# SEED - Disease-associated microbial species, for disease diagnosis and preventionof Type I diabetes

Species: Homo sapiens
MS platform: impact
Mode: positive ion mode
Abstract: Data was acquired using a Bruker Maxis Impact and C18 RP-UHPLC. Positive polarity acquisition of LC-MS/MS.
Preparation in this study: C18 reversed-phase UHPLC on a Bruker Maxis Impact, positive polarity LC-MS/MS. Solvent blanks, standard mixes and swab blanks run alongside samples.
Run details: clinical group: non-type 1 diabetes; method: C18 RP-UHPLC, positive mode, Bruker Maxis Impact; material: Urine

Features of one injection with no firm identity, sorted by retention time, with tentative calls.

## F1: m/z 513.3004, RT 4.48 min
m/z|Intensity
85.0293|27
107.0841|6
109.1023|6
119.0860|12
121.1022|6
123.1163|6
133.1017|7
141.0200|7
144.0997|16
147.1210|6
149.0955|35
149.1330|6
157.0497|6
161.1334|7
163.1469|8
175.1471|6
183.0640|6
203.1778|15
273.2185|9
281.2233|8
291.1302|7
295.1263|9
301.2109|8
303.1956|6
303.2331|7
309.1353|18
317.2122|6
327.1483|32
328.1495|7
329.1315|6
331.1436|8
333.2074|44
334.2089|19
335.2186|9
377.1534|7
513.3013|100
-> Low-mass fragments fit 149.1330 C11H17+, 121.1022 C9H13+, 109.1023 C8H13+, 85.0293 C4H5O2+. No confident formula. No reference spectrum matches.

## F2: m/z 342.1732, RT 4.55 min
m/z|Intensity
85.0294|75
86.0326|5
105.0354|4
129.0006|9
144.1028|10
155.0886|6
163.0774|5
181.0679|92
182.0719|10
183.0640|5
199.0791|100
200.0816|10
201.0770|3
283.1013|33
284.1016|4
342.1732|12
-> Mass differences fit C3H9N to 283.1013. Low-mass fragments fit 85.0294 C4H5O2+. No confident formula. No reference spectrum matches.

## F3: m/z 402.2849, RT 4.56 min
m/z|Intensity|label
81.0727|9|
85.0293|6|C4H5O2+
85.1023|5|C6H13+
95.0854|22|C7H11+
107.0500|7|C7H7O+
107.0863|6|C8H11+
109.1025|5|C8H13+
121.1006|19|C9H13+
129.0169|8|C5H5O4+
137.1319|29|C10H17+
144.1011|5|C7H14NO2+
145.1037|6|
155.1435|37|C10H19O+
163.0801|6|
163.1488|23|C12H19+
168.1046|8|
181.1574|5|C12H21O+
185.0809|6|C9H13O4+
199.1699|8|C12H23O2+
250.9396|7|
261.0947|4|
322.1417|10|
325.1973|5|C18H29O5+
326.2038|5|
332.8947|5|
402.2850|100|C21H40NO6+ (precursor)
-> C21H40NO6+; most likely C21H39NO6 as [M+H]+. No structure assigned.

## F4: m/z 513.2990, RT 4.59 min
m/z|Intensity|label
85.0293|23|C4H5O2+
95.0840|4|C7H11+
109.1003|3|C8H13+
119.0867|7|C9H11+
121.1009|3|C9H13+
130.0866|19|C6H12NO2+
133.0995|4|C10H13+
137.0580|3|C8H9O2+
141.0189|3|C6H5O4+
144.1023|20|C7H14NO2+
145.1039|4|
147.0791|3|C10H11O+
147.1164|3|C11H15+
148.0943|5|
161.1302|4|C7H17N2O2+
165.0900|3|C10H13O2+
167.0695|4|C9H11O3+
183.0639|7|C9H11O4+
189.1634|9|C14H21+
203.1787|7|C15H23+
242.1374|4|C12H20NO4+
243.1476|6|C15H19N2O+
255.2113|3|
274.1144|5|
281.2280|9|
283.2393|3|
299.2356|8|
310.1836|4|C17H28NO2S+
333.2061|17|
334.2104|4|
355.2607|3|
378.2602|4|
394.2964|3|
426.2717|4|
452.2897|3|
513.3007|100|C26H45N2O6S+ (precursor)
-> Tentative composition C26H45N2O6S+.
Candidates for C26H44N2O6S [M+H]+, with the chance of each: 15% CCCCCCCC=CC=CC=CC(CC(=O)OC(CC(=O)[O-])C[N+](C)(C)C)SCC(N)C(=O)O (in silico); 85% none of these

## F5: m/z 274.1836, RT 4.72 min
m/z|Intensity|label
67.0550|11|C5H7+
69.0726|17|
79.0540|16|C6H7+
81.0714|52|C6H9+
83.0851|8|C6H11+
84.9603|9|
85.0111|22|C4H5S+
91.0550|15|C7H7+
93.0708|22|C7H9+
95.0860|100|C7H11+
98.9755|21|
99.0247|7|
105.0689|17|C8H9+
107.0860|16|C8H11+
109.0661|10|C7H9O+
109.1020|19|C8H13+
119.0870|26|
123.0813|14|C8H11O+
127.0213|15|C6H7OS+
131.0853|7|C10H11+
133.1009|18|C10H13+
135.1170|42|C10H15+
137.0981|8|
137.1330|34|C10H17+
145.0326|7|C6H9O2S+
158.9236|8|
161.1326|45|C12H17+
169.1043|73|C10H17S+
170.1076|16|
179.1436|9|C12H19O+
183.1197|10|C11H19S+
211.1154|9|C12H19OS+
216.9450|10|
229.1263|16|C12H21O2S+
234.9523|48|
252.9645|20|
-> Tentative composition C14H28NO2S+.

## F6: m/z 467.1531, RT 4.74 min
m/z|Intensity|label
209.1191|14|C12H17O3+
210.1215|7|
211.1209|4|
227.1454|4|
273.1059|3|
291.1201|100|C14H20NaO5+
292.1261|15|
337.2597|4|
412.2879|5|
467.1588|7|
-> C20H28NaO11+; most likely C20H28O11 as [M+Na]+. No structure assigned.

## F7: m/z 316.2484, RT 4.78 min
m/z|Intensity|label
77.0057|5|
85.0290|56|C4H5O2+
95.0851|8|C7H11+
98.9777|21|
105.0327|36|C7H5O+
107.0839|8|C8H11+
116.9827|9|
119.0850|6|C9H11+
133.1024|8|C10H13+
144.1009|8|C7H14NO2+
149.0598|100|C9H9O2+
150.0608|13|
158.9312|6|
159.1173|10|C12H15+
161.1328|11|C12H17+
169.0672|5|
170.9870|5|
172.9783|6|
173.1307|6|C13H17+
175.1463|5|
176.9405|7|
179.0681|12|
186.9943|5|
190.9839|22|
194.9500|5|
199.1501|7|C15H19+
208.9955|10|
213.1633|5|C16H21+
214.9157|7|
222.9436|5|
232.9249|11|
233.0008|9|
250.9381|15|
251.0055|5|
255.2081|9|
316.2486|11|C17H34NO4+ (precursor)
-> Tentative composition C17H34NO4+.

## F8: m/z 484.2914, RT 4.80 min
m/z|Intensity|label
121.1012|3|
135.1160|6|C10H15+
141.0182|20|C6H5O4+
145.1021|10|C11H13+
147.1171|9|C11H15+
159.1158|6|C12H15+
161.1315|4|C12H17+
173.1325|8|C13H17+
199.1488|6|C15H19+
213.1633|3|
215.1791|16|C16H23+
255.2105|100|C19H27+
256.2137|22|
273.2209|48|C19H29O+
274.2243|13|
291.2309|5|C19H31O2+
-> [M+NH4]+ of C25H38O8; probably Androsterone glucuronide, CC12CCC3C(CCC4CC(OC5OC(C(=O)O)C(O)C(O)C5O)CCC43C)C1CCC2=O or a near isomer.
Candidates for C25H38O8 [M+NH4]+, with the chance of each: 75% Androsterone glucuronide, CC12CCC3C(CCC4CC(OC5OC(C(=O)O)C(O)C(O)C5O)CCC43C)C1CCC2=O; 5% 5alpha-dihydrotestosterone 17-O-(beta-glucuronate), CC12CCC(=O)CC1CCC1C2CCC2(C)C(OC3OC(C(=O)O)C(O)C(O)C3O)CCC12; 20% none of these

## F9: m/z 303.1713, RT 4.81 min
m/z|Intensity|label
91.0569|4|
98.9829|12|
107.0862|6|C8H11+
116.9854|7|
119.0860|8|C9H11+
120.0822|6|C8H10N+
123.0456|5|C7H7O2+
124.0753|10|C7H10NO+
133.1016|11|C10H13+
135.1183|6|C10H15+
147.1164|6|C11H15+
148.0732|8|
151.1103|6|C10H15O+
159.1207|4|
166.0878|9|C9H12NO2+
174.0928|6|C11H12NO+
201.1645|4|C15H21+
215.1184|28|C13H15N2O+
226.1225|7|C15H16NO+
227.1202|5|C14H15N2O+
228.1281|7|
229.1328|7|C14H17N2O+
230.1407|21|
231.1488|7|C14H19N2O+
243.1493|100|C15H19N2O+
244.1517|8|
255.2092|8|
257.1667|6|C16H21N2O+
288.1477|4|
303.1702|20|C17H23N2O3+ (precursor)
-> Tentatively CCC1=C(C)C(=O)NC1=Cc1[nH]c(C)c(CCC(=O)O)c1C or a related isomer (C17H22N2O3, [M+H]+).
Candidates for C17H22N2O3 [M+H]+, with the chance of each: 19% CCC1=C(C)C(=O)NC1=Cc1[nH]c(C)c(CCC(=O)O)c1C; 4% CCC1=C(CC)C(=Cc2[nH]cc(CCC(=O)O)c2C)NC1=O; 3% CCC1=C(C)C(=O)NC1=Cc1cc(C)c(CCCC(=O)O)[nH]1; 74% none of these

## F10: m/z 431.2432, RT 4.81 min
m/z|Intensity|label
105.0701|9|C8H9+
107.0852|7|C8H11+
109.1016|3|
121.1018|12|C9H13+
133.1015|13|C10H13+
135.1168|8|C10H15+
141.0177|4|
145.1007|23|C11H13+
146.1043|4|
147.1162|28|C11H15+
148.1216|5|
149.1347|4|
157.1000|3|
159.1166|18|C12H15+
161.1328|40|C12H17+
162.1355|6|
173.1336|10|C13H17+
175.1448|3|
187.1506|5|
189.1641|3|
199.1486|4|
201.1648|4|C15H21+
213.1642|6|C16H21+
227.1790|4|C17H23+
255.2115|100|C19H27+
256.2137|22|
273.2191|4|
339.2667|5|
414.2992|3|
428.3167|7|
431.2431|15|C25H35O6+ (precursor)
-> [M+H-2H2O]+ of C25H38O8; probably Androsterone glucuronide, CC12CCC3C(CCC4CC(OC5OC(C(=O)O)C(O)C(O)C5O)CCC43C)C1CCC2=O or a near isomer.
Candidates for C25H38O8 [M+H-2H2O]+, with the chance of each: 81% Androsterone glucuronide, CC12CCC3C(CCC4CC(OC5OC(C(=O)O)C(O)C(O)C5O)CCC43C)C1CCC2=O; 6% 5alpha-dihydrotestosterone 17-O-(beta-glucuronate), CC12CCC(=O)CC1CCC1C2CCC2(C)C(OC3OC(C(=O)O)C(O)C(O)C3O)CCC12; 13% none of these

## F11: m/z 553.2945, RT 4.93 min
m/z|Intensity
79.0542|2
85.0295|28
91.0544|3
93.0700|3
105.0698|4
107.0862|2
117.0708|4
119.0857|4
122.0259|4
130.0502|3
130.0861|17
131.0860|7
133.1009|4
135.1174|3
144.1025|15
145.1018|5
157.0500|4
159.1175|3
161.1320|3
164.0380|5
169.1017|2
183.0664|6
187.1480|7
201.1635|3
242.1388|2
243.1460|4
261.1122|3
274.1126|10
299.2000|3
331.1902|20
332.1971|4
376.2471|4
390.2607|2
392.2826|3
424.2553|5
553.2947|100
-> Mass differences fit C5H7NO3 to 424.2553. Low-mass fragments fit 135.1174 C10H15+, 107.0862 C8H11+, 85.0295 C4H5O2+. No confident formula. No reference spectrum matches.

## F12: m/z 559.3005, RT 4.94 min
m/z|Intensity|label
135.0888|4|
142.9386|6|
203.1012|5|C8H15N2O4+
221.1177|4|
299.1994|18|
300.2050|7|
303.2333|4|
317.2158|6|
321.2286|3|
323.1982|3|
347.1962|3|
347.2509|24|
348.2542|7|
365.2587|100|C24H33N2O+
366.2594|36|
383.1740|3|
383.2228|6|C24H31O4+
383.2704|67|C24H35N2O2+
384.2729|19|
385.1999|7|
385.2309|3|
385.2733|4|
556.2871|6|
557.2321|3|
559.3015|27|C30H43N2O8+ (precursor)
-> Tentative composition C30H43N2O8+.

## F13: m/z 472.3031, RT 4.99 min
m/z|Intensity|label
151.1120|5|C10H15O+
293.1754|5|
295.2204|6|
354.8780|11|
454.2917|39|C26H41NNaO4+
455.2975|12|
456.3072|5|
470.2852|10|
472.3018|100|C26H43NNaO5+ (precursor)
-> Tentative composition C26H43NNaO5+. This scan alone may not settle the call.

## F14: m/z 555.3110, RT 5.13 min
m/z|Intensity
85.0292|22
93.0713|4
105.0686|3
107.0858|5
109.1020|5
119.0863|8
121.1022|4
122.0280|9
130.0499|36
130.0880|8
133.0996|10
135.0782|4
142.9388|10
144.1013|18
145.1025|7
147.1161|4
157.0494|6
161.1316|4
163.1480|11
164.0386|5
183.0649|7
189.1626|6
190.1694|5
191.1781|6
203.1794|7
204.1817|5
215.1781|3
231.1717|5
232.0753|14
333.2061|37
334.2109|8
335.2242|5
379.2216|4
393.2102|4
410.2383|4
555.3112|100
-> Low-mass fragments fit 130.0880 C6H12NO2+, 121.1022 C9H13+, 109.1020 C8H13+, 93.0713 C7H9+, 85.0292 C4H5O2+. No confident formula. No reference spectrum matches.

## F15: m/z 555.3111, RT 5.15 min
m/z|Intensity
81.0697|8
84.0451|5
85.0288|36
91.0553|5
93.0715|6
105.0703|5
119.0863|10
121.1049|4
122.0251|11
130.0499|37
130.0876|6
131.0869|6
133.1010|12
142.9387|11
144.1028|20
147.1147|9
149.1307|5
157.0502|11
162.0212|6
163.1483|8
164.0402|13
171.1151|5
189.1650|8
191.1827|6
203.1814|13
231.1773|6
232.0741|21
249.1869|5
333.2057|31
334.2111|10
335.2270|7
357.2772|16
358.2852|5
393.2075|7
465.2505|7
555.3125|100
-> Low-mass fragments fit 93.0715 C7H9+, 84.0451 C4H6NO+. No confident formula. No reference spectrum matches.

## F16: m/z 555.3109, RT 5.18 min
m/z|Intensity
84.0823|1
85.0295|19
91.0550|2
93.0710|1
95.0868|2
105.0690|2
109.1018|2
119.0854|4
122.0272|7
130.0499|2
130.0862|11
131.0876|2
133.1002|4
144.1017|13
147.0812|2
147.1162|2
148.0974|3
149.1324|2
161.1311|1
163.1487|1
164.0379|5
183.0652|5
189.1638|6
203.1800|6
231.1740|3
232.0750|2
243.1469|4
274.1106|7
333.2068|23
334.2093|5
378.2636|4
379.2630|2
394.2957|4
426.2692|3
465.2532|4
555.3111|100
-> Mass differences fit C5H7NO3 to 426.2692. Low-mass fragments fit 163.1487 C12H19+, 109.1018 C8H13+, 95.0868 C7H11+, 93.0710 C7H9+, 85.0295 C4H5O2+, 84.0823 C5H10N+. No confident formula. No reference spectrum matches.
